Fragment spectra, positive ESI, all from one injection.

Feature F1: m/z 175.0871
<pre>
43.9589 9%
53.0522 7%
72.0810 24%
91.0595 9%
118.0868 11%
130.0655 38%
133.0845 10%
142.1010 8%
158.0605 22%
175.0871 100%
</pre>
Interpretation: Ion formula C10H11N2O+; adduct and structure open. A better scan would help confirm this. Collision energy 30.

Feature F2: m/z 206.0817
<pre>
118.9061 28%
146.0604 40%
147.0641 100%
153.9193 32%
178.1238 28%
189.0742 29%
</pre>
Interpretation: Ion formula probably C11H12NO3+. A better scan would help confirm this. Some main peaks are unassigned, so the spectrum may be mixed. Collision energy 50.

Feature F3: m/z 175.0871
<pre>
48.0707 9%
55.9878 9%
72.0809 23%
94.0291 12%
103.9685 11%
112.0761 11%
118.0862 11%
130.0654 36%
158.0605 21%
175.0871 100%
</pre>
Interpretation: Ion formula probably C10H11N2O+. Collision energy 30.

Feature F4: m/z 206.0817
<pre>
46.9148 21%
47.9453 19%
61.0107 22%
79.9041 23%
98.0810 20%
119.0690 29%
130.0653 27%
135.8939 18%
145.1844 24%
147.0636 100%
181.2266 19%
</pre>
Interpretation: Ion formula probably C11H12NO3+. A better scan would help confirm this. Some main peaks are unassigned, so the spectrum may be mixed. Collision energy 50.

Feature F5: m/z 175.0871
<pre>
47.9629 7%
72.0810 27%
129.1025 19%
130.0656 27% "C9H8N+ (CH3NO lost)"
132.0445 10% "C8H6NO+ (C2H5N lost)"
157.0765 9% "C10H9N2+ (H2O lost)"
158.0603 18% "C10H8NO+ (NH3 lost)"
175.0868 100% "precursor"
</pre>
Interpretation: Ion formula probably C10H11N2O+. Collision energy 30.

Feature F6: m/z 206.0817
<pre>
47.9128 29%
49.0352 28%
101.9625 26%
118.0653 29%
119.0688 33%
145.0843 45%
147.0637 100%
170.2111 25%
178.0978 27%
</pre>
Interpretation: Ion formula probably C11H12NO3+. A better scan would help confirm this. Some main peaks are unassigned, so the spectrum may be mixed. Collision energy 50.

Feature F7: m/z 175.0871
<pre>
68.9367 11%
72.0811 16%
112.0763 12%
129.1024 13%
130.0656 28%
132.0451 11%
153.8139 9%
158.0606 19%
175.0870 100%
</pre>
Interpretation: Ion formula C10H11N2O+; adduct and structure open. A better scan would help confirm this. Collision energy 30.

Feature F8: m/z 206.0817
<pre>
61.0107 41%
91.0545 33% "C7H7+ (C4H5NO3 lost)"
130.0652 64% "C9H8N+ (C2H4O3 lost)"
132.0810 33% "C9H10N+ (C2H2O3 lost)"
146.0604 32% "C9H8NO+ (C2H4O2 lost)"
147.0639 100%
</pre>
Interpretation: Ion formula probably C11H12NO3+. Collision energy 50.

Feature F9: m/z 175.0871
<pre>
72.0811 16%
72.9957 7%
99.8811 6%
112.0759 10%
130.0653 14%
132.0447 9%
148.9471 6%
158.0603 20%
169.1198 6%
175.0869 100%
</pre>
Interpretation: Likely formula C10H10N2O ([M+H]+, ion C10H11N2O+). Collision energy 30.

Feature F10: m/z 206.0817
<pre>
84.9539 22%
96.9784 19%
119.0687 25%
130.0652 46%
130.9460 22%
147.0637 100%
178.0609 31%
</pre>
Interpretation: Likely siloxane background ion. Collision energy 50.

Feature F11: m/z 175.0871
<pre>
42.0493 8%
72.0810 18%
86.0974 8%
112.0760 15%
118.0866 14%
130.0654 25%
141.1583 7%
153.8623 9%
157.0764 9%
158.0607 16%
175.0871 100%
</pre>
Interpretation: Ion formula probably C10H11N2O+. Collision energy 30.

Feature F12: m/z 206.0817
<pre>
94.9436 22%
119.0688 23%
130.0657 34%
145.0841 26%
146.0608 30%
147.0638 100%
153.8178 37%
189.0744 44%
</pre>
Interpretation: Ion formula C11H12NO3+; adduct and structure open. Some main peaks are unassigned, so the spectrum may be mixed. Collision energy 50.

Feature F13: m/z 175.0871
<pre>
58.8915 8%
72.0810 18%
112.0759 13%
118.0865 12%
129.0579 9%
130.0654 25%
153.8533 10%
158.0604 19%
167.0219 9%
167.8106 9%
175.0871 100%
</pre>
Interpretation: Ion formula probably C10H11N2O+. Collision energy 30.

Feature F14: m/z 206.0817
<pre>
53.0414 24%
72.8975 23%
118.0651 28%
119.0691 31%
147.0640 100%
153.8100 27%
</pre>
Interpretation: Likely siloxane background ion. Collision energy 50.

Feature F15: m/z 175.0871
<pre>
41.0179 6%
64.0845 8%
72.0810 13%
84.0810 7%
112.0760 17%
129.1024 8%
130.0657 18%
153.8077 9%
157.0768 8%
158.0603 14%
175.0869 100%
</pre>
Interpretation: Ion formula probably C10H11N2O+. Collision energy 30.

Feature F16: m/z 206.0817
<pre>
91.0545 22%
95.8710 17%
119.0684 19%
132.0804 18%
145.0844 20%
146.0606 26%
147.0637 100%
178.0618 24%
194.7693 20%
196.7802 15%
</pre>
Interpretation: Ion formula probably C11H12NO3+. A better scan would help confirm this. Some main peaks are unassigned, so the spectrum may be mixed. Collision energy 50.

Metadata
Sample origin: Bacteroides uniformis
Mass spectrometer: Thermo Orbitrap Exploris 480
Preparation in this study: Cell-free culture supernatants cleaned by C18 96-well SPE, eluted with 80% acetonitrile, reconstituted in 2% acetonitrile. Reversed-phase UPLC (CORTECS T3), positive ESI, Exploris 480 PRM, quantified in Skyline.
Material: culture supernatant
Strain: strain C8
Medium: tryptic soy broth
Sample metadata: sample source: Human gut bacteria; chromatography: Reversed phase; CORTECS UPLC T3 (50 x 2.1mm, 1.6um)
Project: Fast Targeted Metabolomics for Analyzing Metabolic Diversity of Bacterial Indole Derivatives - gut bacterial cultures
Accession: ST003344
